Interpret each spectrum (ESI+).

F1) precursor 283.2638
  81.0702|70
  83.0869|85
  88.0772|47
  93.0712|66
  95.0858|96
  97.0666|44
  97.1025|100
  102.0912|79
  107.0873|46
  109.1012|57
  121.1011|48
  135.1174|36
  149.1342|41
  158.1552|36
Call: Composition C18H35O2+; not identified further. This scan alone may not settle the call. tR 8.4 min.
Peak formulas, by exact mass: 81.0702 C6H9+ | 83.0869 C6H11+ | 93.0712 C7H9+ | 95.0858 C7H11+ | 97.1025 C7H13+ | 109.1012 C8H13+ | 121.1011 C9H13+ | 135.1174 C10H15+

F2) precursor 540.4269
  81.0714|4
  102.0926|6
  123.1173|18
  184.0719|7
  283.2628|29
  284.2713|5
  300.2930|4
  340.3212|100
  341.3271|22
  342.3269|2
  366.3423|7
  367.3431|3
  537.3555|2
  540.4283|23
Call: Likely formula C31H57NO6 ([M+H]+, ion C31H58NO6+). Class: Fatty Acyls. tR 7.3 min.
Peak formulas, by exact mass: 102.0926 C5H12NO+ | 123.1173 C9H15+ | 283.2628 C18H35O2+ | 340.3212 C21H42NO2+ | 540.4283 C31H58NO6+ (precursor)
Ranked candidates for C31H57NO6 [M+H]+: CCCCCCCCCCCCCCCC(=O)OCCN1C(C)(C)CC(OC(=O)CCC(=O)O)CC1(C)C (in silico): 23% | something else: 77%

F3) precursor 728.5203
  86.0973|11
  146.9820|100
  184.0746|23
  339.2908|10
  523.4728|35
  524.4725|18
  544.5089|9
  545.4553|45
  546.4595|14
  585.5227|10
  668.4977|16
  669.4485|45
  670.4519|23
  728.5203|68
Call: Likely formula C38H76NO8P ([M+Na]+, ion C38H76NNaO8P+). Class: Glycerophospholipids. tR 9.0 min.
Peak formulas, by exact mass: 86.0973 C5H12N+ | 146.9820 C2H5NaO4P+ | 339.2908 C21H39O3+ | 545.4553 C33H62NaO4+ | 585.5227 C37H70NaO3+ | 669.4485 C35H67NaO8P+ (loss of C3H9N) | 728.5203 C38H76NNaO8P+ (precursor)

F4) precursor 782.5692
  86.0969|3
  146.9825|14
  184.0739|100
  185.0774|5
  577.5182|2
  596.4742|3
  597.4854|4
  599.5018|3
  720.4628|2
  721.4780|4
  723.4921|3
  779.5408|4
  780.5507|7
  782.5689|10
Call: Composition C42H82NNaO8P+; not identified further. Class: Glycerophospholipids. This scan alone may not settle the call. tR 8.3 min.
Peak formulas, by exact mass: 146.9825 C2H5NaO4P+ | 782.5689 C42H82NNaO8P+ (precursor)

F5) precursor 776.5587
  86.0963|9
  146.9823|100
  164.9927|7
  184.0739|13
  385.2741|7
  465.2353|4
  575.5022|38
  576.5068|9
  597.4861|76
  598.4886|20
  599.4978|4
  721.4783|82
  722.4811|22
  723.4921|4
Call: Ion formula probably C45H79NO7P+. Another ion of the same compound would help confirm this. Much of the strong signal is not assigned to this ion. tR 9.6 min.

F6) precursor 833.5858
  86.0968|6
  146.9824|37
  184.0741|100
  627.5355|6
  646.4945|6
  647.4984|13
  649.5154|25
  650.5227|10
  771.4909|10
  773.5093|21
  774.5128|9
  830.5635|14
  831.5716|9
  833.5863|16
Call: Likely the lipid PC 40:7 (C48H82NO8P, [M+H]+). What was isolated is the M+1 isotope of that ion. tR 8.9 min.

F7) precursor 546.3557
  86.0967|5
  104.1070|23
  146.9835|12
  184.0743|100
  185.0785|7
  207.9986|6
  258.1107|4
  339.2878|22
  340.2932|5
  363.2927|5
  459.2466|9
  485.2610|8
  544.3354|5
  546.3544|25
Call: Likely formula C28H52NO7P ([M+H]+, ion C28H53NO7P+). Class: Glycerophospholipids. tR 6.4 min.
Peak formulas, by exact mass: 86.0967 C5H12N+ | 104.1070 C5H14NO+ | 184.0743 C5H15NO4P+ | 258.1107 C8H21NO6P+ | 546.3544 C28H53NO7P+ (precursor)

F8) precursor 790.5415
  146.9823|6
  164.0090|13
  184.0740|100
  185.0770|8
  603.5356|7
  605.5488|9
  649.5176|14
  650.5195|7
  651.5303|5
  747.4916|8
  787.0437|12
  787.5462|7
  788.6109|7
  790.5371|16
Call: Ion formula probably C45H77NO8P+. This scan alone may not settle the call. tR 9.5 min.
Peak formulas, by exact mass: 184.0740 C5H15NO4P+ | 603.5356 C39H71O4+ | 650.5195 C42H68NO4+ | 790.5371 C45H77NO8P+ (precursor)

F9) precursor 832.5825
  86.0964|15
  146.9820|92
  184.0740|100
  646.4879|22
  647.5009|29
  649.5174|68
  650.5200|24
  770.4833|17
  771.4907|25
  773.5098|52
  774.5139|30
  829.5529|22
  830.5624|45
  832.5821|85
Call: Ion formula probably C46H84NNaO8P+. Class: Glycerophospholipids. tR 9.0 min.
Peak formulas, by exact mass: 86.0964 C5H12N+ | 146.9820 C2H5NaO4P+ | 773.5098 C43H75NaO8P+ (loss of C3H9N) | 832.5821 C46H84NNaO8P+ (precursor)

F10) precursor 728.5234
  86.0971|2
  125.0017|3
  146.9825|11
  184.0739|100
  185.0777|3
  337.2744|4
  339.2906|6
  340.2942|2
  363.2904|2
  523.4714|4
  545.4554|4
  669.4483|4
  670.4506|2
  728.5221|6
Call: Ion formula probably C38H76NNaO8P+. Class: Glycerophospholipids. tR 9.4 min.
Peak formulas, by exact mass: 146.9825 C2H5NaO4P+ | 339.2906 C21H39O3+ | 669.4483 C35H67NaO8P+ (loss of C3H9N) | 728.5221 C38H76NNaO8P+ (precursor)

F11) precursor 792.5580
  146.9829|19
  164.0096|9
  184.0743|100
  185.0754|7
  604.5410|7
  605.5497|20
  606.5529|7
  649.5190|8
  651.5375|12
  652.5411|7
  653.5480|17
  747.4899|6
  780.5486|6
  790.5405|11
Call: Ion formula probably C45H79NO8P+. Class: Glycerophospholipids. tR 9.4 min.
Peak formulas, by exact mass: 184.0743 C5H15NO4P+ | 605.5497 C39H73O4+ | 651.5375 C43H71O4+

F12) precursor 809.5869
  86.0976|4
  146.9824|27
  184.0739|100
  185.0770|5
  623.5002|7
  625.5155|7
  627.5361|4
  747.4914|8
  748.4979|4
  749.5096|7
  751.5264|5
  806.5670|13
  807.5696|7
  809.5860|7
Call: Ion formula probably C45H82N2O8P+. Another ion of the same compound would help confirm this. tR 9.5 min.
Peak formulas, by exact mass: 86.0976 C5H12N+ | 184.0739 C5H15NO4P+ | 751.5264 C43H76O8P+ (loss of C2H6N2) | 809.5860 C45H82N2O8P+ (precursor)

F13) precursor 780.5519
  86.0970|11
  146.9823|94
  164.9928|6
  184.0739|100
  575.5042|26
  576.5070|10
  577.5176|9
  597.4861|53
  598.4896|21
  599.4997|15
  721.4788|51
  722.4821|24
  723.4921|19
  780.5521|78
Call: Ion formula probably C42H80NNaO8P+. Class: Glycerophospholipids. tR 9.5 min.
Peak formulas, by exact mass: 86.0970 C5H12N+ | 146.9823 C2H5NaO4P+ | 164.9928 C2H7NaO5P+ | 577.5176 C35H70NaO4+ | 721.4788 C39H71NaO8P+ (loss of C3H9N) | 780.5521 C42H80NNaO8P+ (precursor)

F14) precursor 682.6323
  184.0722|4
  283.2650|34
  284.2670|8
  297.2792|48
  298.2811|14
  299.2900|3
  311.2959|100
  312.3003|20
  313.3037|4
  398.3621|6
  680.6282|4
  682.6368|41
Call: Ion formula probably C42H84NO5+. tR 9.3 min.
Peak formulas, by exact mass: 283.2650 C18H35O2+ | 297.2792 C19H37O2+ | 311.2959 C20H39O2+ | 682.6368 C42H84NO5+ (precursor)
Ranked candidates for C42H83NO5 [M+H]+: CCCCCCCCCCCCCCCCCC(=O)OCCN(CCO)CCOC(=O)CCCCCCCCCCCCCCCCC: 30% | something else: 70%

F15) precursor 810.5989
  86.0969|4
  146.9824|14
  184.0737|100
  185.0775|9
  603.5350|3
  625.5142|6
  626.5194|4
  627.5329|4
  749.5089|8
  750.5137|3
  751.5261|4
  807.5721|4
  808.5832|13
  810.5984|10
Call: Likely formula C46H84NO8P ([M+H]+, ion C46H85NO8P+). Class: Glycerophospholipids. This scan alone may not settle the call. tR 8.9 min.
Peak formulas, by exact mass: 184.0737 C5H15NO4P+ | 810.5984 C46H85NO8P+ (precursor)

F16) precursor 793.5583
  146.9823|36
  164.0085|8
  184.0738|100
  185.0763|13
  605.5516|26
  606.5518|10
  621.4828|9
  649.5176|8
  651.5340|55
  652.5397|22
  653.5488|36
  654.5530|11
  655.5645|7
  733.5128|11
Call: Composition C45H79NO8P+; not identified further. What was isolated is the M+1 isotope of that ion. tR 9.4 min.

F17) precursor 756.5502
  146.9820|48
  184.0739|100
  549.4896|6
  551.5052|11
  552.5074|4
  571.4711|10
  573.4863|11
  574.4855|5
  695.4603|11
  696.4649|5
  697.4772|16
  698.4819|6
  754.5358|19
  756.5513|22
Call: Likely formula C42H78NO8P ([M+H]+, ion C42H79NO8P+). Class: Glycerophospholipids. This scan alone may not settle the call. tR 9.1 min.
Peak formulas, by exact mass: 184.0739 C5H15NO4P+ | 549.4896 C35H65O4+ | 551.5052 C35H67O4+ | 574.4855 C36H64NO4+ | 756.5513 C42H79NO8P+ (precursor)

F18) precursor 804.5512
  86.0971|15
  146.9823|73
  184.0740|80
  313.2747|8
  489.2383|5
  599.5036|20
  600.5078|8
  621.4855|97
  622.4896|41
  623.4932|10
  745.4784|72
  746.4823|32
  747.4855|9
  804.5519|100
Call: A weak lead: PC 36:4, C44H80NO8P, [M+Na]+. tR 9.0 min.
Peak formulas, by exact mass: 86.0971 C5H12N+ | 146.9823 C2H5NaO4P+ | 313.2747 C19H37O3+ | 489.2383 C25H39NaO6P+ | 745.4784 C41H71NaO8P+ (loss of C3H9N) | 804.5519 C44H80NNaO8P+ (precursor)

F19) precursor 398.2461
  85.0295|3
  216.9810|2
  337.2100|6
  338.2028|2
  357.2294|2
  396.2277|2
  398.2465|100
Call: Composition C26H33NNaO+; not identified further. Another ion of the same compound would help confirm this. tR 7.5 min.

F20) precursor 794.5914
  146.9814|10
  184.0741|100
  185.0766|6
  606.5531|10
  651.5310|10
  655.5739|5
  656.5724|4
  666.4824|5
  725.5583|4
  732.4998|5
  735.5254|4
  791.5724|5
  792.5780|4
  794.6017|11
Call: A weak lead: PC 34:0;O2, C42H84NO10P, [M+H]+. tR 8.5 min.
Peak formulas, by exact mass: 184.0741 C5H15NO4P+ | 794.6017 C42H85NO10P+ (precursor)

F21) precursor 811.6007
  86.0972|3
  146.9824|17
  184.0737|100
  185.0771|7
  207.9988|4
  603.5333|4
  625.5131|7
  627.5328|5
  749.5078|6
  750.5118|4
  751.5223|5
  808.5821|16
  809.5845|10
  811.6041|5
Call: Likely the lipid PC 38:4 (C46H84NO8P, [M+H]+). What was isolated is the M+1 isotope of that ion. tR 9.6 min.

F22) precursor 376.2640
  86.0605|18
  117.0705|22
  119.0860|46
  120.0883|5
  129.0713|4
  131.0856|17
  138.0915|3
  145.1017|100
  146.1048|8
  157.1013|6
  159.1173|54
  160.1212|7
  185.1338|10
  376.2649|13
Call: Likely formula C26H33NO ([M+H]+, ion C26H34NO+). tR 7.4 min.
Peak formulas, by exact mass: 86.0605 C4H8NO+ | 117.0705 C9H9+ | 119.0860 C9H11+ | 131.0856 C10H11+ | 145.1017 C11H13+ | 157.1013 C12H13+ | 159.1173 C12H15+ | 185.1338 C14H17+ | 376.2649 C26H34NO+ (precursor)

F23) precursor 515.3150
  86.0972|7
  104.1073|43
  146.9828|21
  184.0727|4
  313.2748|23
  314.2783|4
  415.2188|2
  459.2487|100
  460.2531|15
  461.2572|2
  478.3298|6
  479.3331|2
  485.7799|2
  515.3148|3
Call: Small ions: 104.1073 C5H14NO+, 86.0972 C5H12N+. Often a marker: 104.1073 (choline); isomers are possible. tR 6.4 min.

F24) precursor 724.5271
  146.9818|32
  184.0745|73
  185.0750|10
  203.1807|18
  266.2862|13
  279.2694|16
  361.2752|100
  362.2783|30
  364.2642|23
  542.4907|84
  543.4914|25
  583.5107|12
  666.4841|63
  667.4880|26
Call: Composition C41H75NO7P+; not identified further. tR 7.6 min.

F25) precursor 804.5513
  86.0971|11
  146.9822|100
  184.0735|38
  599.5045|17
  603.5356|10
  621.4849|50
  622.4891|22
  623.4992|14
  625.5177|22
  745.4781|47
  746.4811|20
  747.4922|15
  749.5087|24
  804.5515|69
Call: A weak lead: PC 36:4, C44H80NO8P, [M+Na]+. tR 8.3 min.
Peak formulas, by exact mass: 86.0971 C5H12N+ | 146.9822 C2H5NaO4P+ | 745.4781 C41H71NaO8P+ (loss of C3H9N) | 749.5087 C41H75NaO8P+ (loss of C3H5N) | 804.5515 C44H80NNaO8P+ (precursor)

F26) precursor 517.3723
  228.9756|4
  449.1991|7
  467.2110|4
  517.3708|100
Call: Ion formula probably C26H54NaO8+. Another ion of the same compound would help confirm this. tR 7.2 min.

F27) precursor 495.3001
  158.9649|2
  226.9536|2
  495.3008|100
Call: Composition C29H45NaO3P+; not identified further. Another ion of the same compound would help confirm this. tR 9.2 min.

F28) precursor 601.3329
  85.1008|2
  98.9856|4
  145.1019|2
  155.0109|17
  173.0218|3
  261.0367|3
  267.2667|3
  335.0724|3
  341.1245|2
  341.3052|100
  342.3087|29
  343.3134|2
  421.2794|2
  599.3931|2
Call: Likely the lipid LPI 18:0 (C27H53O12P, [M+H]+). tR 6.9 min.
Peak formulas, by exact mass: 155.0109 C3H8O5P+ | 341.3052 C21H41O3+

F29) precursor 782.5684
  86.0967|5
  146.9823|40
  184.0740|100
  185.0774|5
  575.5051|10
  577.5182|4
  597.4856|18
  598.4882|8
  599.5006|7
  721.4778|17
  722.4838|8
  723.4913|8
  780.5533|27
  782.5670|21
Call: Ion formula probably C42H82NNaO8P+. Class: Glycerophospholipids. tR 9.4 min.
Peak formulas, by exact mass: 86.0967 C5H12N+ | 146.9823 C2H5NaO4P+ | 577.5182 C35H70NaO4+ | 782.5670 C42H82NNaO8P+ (precursor)

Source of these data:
Organism or sample type: Mus musculus
Acquired on: impact
Preparation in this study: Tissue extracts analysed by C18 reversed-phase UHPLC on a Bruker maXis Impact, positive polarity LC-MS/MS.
Sample: material: vagina; method: C18 RP-UHPLC positive maXis Impact
